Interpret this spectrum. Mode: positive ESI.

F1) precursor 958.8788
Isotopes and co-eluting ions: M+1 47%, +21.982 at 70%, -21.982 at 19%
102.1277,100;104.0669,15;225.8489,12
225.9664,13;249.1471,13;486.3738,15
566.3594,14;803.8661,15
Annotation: Ion formula probably C61H116NO6+. Eluted at 20.7 min. Energy setting: 23.

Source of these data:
Organism or sample type: Homo sapiens
Acquired on: Thermo Orbitrap Exploris 240
Preparation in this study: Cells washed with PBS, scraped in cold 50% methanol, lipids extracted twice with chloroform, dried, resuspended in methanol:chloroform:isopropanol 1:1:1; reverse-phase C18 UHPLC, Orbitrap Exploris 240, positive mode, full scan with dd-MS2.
Strain: HFF-hTERT fibroblasts
Material: cultured fibroblast cells
Treatment: mock infection
Time: 72 hours post infection
Run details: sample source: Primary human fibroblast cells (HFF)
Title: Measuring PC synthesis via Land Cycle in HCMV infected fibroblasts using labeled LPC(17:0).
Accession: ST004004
